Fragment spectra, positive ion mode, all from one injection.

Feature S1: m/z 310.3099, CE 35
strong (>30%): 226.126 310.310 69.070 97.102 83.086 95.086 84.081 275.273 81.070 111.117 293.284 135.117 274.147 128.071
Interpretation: The ion is C20H40NO+. RT = 13.9 min.
Annotated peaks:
  69.070 C5H9+
  81.070 C6H9+
  83.086 C6H11+
  84.081 C5H10N+
  95.086 C7H11+
  97.102 C7H13+
  111.117 C8H15+
  135.117 C10H15+
  275.273 C20H35+ loss of H2O + NH3
  293.284 C20H37O+ loss of NH3
  310.310 C20H40NO+ precursor

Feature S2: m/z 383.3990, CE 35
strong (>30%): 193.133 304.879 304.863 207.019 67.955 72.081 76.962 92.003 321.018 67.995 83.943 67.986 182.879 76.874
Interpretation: Ion formula probably C24H51N2O+. This ion alone may not settle the call. Some main peaks are unassigned, so the spectrum may be mixed. RT = 14.0 min

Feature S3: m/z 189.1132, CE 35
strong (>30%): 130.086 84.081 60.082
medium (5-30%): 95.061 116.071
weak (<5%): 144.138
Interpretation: By mass alone: 95.061 C5H7N2+, 84.081 C5H10N+, 60.082 C3H10N+. Commonly read as 84.081 (lysine or pipecolate immonium), though other structures fit. The spectrum may be mixed. RT = 14.0 min

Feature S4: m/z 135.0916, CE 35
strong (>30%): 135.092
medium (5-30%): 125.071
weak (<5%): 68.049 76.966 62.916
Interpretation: Ion formula probably C8H11N2+. This ion alone may not settle the call. RT = 14.1 min

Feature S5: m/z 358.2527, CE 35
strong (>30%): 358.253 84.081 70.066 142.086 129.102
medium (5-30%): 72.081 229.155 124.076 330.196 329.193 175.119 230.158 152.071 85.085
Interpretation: By mass alone: 152.071 C8H10NO2+, 142.086 C7H12NO2+, 129.102 C6H13N2O+, 124.076 C7H10NO+, 84.081 C5H10N+, 72.081 C4H10N+, 70.066 C4H8N+. Commonly read as 84.081 (lysine or pipecolate immonium), 70.066 (proline immonium), though other structures fit. The spectrum may be mixed. RT = 14.1 min

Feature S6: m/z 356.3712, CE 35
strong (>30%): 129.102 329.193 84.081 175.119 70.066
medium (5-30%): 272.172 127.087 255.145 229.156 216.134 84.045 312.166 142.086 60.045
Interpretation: The ion is C22H47N2O+. The selected precursor is its M+1 isotope peak. The spectrum may be mixed. RT = 14.1 min

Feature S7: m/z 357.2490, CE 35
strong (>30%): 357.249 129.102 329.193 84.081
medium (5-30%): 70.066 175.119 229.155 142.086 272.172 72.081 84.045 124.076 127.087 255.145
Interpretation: Ion formula probably C17H33N4O4+. The call may need more than this one scan. The spectrum may be mixed. RT = 14.1 min.
Annotated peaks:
  70.066 C4H8N+
  72.081 C4H10N+
  84.045 C4H6NO+
  84.081 C5H10N+
  124.076 C7H10NO+
  127.087 C6H11N2O+
  129.102 C6H13N2O+
  142.086 C7H12NO2+
  175.119 C6H15N4O2+
  229.155 C11H21N2O3+
  255.145 C11H19N4O3+
  357.249 C17H33N4O4+ precursor

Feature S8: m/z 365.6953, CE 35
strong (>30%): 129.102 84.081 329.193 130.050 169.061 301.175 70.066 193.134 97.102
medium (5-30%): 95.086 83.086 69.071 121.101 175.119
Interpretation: By mass alone: 130.050 C5H8NO3+, 129.102 C6H13N2O+, 121.101 C9H13+, 97.102 C7H13+, 95.086 C7H11+, 84.081 C5H10N+, 83.086 C6H11+, 70.066 C4H8N+, 69.071 C5H9+. Commonly read as 84.081 (lysine or pipecolate immonium), 70.066 (proline immonium), though other structures fit. The spectrum may be mixed. RT = 14.2 min

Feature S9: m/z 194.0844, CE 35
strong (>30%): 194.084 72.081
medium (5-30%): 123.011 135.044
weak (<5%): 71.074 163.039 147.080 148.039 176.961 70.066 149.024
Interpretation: Ion formula probably C7H16NO3S+. RT = 14.2 min.
Annotated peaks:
  70.066 C4H8N+
  72.081 C4H10N+
  123.011 C3H7O3S+ loss of C4H9N
  194.084 C7H16NO3S+ precursor

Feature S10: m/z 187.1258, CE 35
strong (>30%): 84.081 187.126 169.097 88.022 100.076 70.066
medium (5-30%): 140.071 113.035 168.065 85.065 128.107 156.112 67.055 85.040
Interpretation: Ion formula probably C9H19N2S+. A better scan would help confirm this. RT = 14.2 min

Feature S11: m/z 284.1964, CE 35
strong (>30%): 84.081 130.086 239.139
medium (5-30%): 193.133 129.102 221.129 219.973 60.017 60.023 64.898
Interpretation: Mass differences fit C2H7N to 239.139, C3H9NO2 to 193.133. Ranked ion formulas (unconfirmed): C14H26N3O3+, score 0.87. Top candidate: [M+H]+ of C14H25N3O3. Assuming C14H26N3O3+: fragments: 239.139 C12H19N2O3+, 221.129 C12H17N2O2+, 193.133 C11H17N2O+, 130.086 C6H12NO2+, 129.102 C6H13N2O+, 84.081 C5H10N+. RT = 14.2 min

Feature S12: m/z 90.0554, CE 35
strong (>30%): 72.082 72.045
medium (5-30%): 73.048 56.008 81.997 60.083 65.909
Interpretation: The ion is C3H8NO2+. RT = 14.2 min

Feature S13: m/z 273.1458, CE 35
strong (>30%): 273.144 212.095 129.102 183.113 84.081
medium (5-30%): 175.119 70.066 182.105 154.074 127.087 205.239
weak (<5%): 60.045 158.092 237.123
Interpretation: By mass alone: 129.102 C6H13N2O+, 127.087 C6H11N2O+, 84.081 C5H10N+, 70.066 C4H8N+, 60.045 C2H6NO+. Commonly read as 84.081 (lysine or pipecolate immonium), 70.066 (proline immonium), though other structures fit. The spectrum may be mixed. RT = 14.2 min

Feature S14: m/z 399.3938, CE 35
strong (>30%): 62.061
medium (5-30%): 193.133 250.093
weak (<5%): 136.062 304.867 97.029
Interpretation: Ranked ion formulas (unconfirmed): C24H51N2O2+, score 0.51. Top candidate: [M+H]+ of C24H50N2O2. Assuming C24H51N2O2+: main product ions: 97.029 C5H5O2+, 62.061 C2H8NO+. RT = 14.2 min

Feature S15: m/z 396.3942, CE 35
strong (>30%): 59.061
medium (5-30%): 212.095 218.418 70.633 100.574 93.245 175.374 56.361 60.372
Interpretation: The ion is C24H50N3O+. This ion alone may not settle the call. RT = 14.3 min.
Annotated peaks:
  59.061 C2H7N2+

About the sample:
Species: Bacteroides fragilis
Acquired on: Thermo Q-Exactive HF
Strain: ATCC 25285
Material: microbial cells
Method: HILIC-HRMS
Time: 24 h
Treatment: 13C-labelled inulin tracer
Run details: sample source: Bacteroides fragilis cells
Title: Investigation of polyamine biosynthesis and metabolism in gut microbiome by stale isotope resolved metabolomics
